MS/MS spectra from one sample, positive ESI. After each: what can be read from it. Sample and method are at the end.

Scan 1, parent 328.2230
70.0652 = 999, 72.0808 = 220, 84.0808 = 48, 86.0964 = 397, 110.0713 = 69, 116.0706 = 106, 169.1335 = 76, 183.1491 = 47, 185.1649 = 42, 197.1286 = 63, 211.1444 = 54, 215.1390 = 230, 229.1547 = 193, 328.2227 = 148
Tentatively Leu-Val-Pro, CC(C)CC(N)C(=O)NC(C(=O)N1CCCC1C(=O)O)C(C)C or a related isomer (C16H29N3O4, [M+H]+). Class: Carboxylic acids and derivatives. Estimated probability 0.52. Observed at 148 s.
Peaks:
70.0652 C4H8N+
72.0808 C4H10N+
84.0808 C5H10N+
86.0964 C5H12N+
110.0713 C5H8N3+
116.0706 C5H10NO2+
169.1335 C9H17N2O+
183.1491 C10H19N2O+
185.1649 C10H21N2O+
197.1286 C10H17N2O2+
211.1444 C11H19N2O2+
215.1390 C10H19N2O3+
229.1547 C11H21N2O3+ (C5H9NO lost)
328.2227 precursor
Chance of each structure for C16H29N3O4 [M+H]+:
Ile-Val-Pro, CCC(C)C(N)C(=O)NC(C(=O)N1CCCC1C(=O)O)C(C)C, p=0.14
Leu-Val-Pro, CC(C)CC(N)C(=O)NC(C(=O)N1CCCC1C(=O)O)C(C)C, p=0.06
Val-Ile-Pro, CCC(C)C(NC(=O)C(N)C(C)C)C(=O)N1CCCC1C(=O)O, p=0.06
none of these, p=0.74

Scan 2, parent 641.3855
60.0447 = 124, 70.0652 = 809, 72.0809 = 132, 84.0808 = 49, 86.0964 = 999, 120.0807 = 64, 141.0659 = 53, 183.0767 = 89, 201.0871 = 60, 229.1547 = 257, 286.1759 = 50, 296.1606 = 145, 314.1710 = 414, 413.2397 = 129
C30H53N6O9+; most likely C30H52N6O9 as [M+H]+. No structure assigned. Estimated probability 0.80. Observed at 151 s.
Peaks:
60.0447 C2H6NO+
70.0652 C4H8N+
72.0809 C4H10N+
84.0808 C5H10N+
86.0964 C5H12N+
120.0807 C8H10N+
141.0659 C6H9N2O2+
183.0767 C8H11N2O3+
201.0871 C8H13N2O4+
229.1547 C11H21N2O3+
286.1759 C13H24N3O4+
296.1606 C14H22N3O4+
314.1710 C14H24N3O5+
413.2397 C19H33N4O6+

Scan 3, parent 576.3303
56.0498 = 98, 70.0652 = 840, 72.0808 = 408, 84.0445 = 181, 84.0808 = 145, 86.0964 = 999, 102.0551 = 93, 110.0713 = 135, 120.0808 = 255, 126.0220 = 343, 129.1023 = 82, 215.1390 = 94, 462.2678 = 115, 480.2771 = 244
Best ion formula, uncertain: C28H51NO9P+. This scan alone may not settle the call. Estimated probability 0.66. Observed at 154 s.
Peaks:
56.0498 C3H6N+
70.0652 C4H8N+
72.0808 C4H10N+
84.0445 C4H6NO+
84.0808 C5H10N+
86.0964 C5H12N+
102.0551 C4H8NO2+
120.0808 C8H10N+

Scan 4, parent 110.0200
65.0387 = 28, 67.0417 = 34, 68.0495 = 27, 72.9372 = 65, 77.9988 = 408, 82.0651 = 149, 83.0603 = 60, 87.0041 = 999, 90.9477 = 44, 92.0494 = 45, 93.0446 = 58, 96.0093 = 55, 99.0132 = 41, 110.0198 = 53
No annotation. Observed at 148 s.

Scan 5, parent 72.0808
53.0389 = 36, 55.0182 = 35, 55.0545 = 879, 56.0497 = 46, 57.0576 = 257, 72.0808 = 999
The ion is C4H10N+. May be an in-source fragment. Estimated probability 1.00. Observed at 154 s.
Peaks:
55.0545 C4H7+ (NH3 lost)
56.0497 C3H6N+ (CH4 lost)
72.0808 precursor

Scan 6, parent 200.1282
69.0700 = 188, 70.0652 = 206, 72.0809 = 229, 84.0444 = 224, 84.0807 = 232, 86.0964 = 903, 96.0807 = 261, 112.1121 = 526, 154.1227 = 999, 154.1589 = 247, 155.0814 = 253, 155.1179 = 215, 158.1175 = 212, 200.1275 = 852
C10H18NO3+; most likely C10H17NO3 as [M+H]+. No structure assigned. Class: Carboxylic acids and derivatives. Estimated probability 0.74. Observed at 149 s.
Peaks:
69.0700 C5H9+
70.0652 C4H8N+
72.0809 C4H10N+
84.0444 C4H6NO+
84.0807 C5H10N+
86.0964 C5H12N+
96.0807 C6H10N+
112.1121 C7H14N+ (C3H4O3 lost)
154.1227 C9H16NO+ (CH2O2 lost)
158.1175 C8H16NO2+ (C2H2O lost)
200.1275 precursor
Chance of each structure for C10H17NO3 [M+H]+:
3-methyl-2-[[(Z)-4-oxopent-2-en-2-yl]amino]butanoic acid, CC(=O)C=C(C)NC(C(=O)O)C(C)C, p=0.45
none of these, p=0.55

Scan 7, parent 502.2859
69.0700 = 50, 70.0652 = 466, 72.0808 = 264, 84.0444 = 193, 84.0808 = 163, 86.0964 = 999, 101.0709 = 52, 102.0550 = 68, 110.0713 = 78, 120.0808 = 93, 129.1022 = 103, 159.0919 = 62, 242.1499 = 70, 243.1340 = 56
Best ion formula, uncertain: C22H40N5O8+. Estimated probability 0.68. Observed at 147 s.
Peaks:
69.0700 C5H9+
70.0652 C4H8N+
72.0808 C4H10N+
84.0444 C4H6NO+
84.0808 C5H10N+
86.0964 C5H12N+
101.0709 C4H9N2O+
102.0550 C4H8NO2+
110.0713 C5H8N3+
120.0808 C8H10N+
129.1022 C6H13N2O+
159.0919 C10H11N2+
242.1499 C11H20N3O3+
243.1340 C11H19N2O4+

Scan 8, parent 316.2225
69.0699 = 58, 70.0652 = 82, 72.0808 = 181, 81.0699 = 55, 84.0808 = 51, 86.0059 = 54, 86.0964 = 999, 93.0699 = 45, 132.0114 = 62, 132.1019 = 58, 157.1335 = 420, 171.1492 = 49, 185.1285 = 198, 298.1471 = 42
Tentatively Ala-Leu-Ile, CCC(C)C(NC(=O)C(CC(C)C)NC(=O)C(C)N)C(=O)O or a related isomer (C15H29N3O4, [M+H]+). Estimated probability 0.51. Observed at 147 s.
Peaks:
69.0699 C5H9+
70.0652 C4H8N+
72.0808 C4H10N+
81.0699 C6H9+
84.0808 C5H10N+
86.0964 C5H12N+
93.0699 C7H9+
132.1019 C6H14NO2+
157.1335 C8H17N2O+
171.1492 C9H19N2O+
185.1285 C9H17N2O2+

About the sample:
Organism or sample type: Mus musculus
Acquired on: Q Exactive
Study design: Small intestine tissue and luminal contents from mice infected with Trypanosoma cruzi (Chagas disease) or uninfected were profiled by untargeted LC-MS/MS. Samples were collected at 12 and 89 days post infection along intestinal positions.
Sample: health: healthy; setting: duodenum; time: 12 days post infection; method: C8 reverse phase, positive mode, Q Exactive ddMS2; treatment: uninfected control; material: small intestine tissue; distance from anus: 50 cm
Title: Mice GIMap Small-Intestine Positive
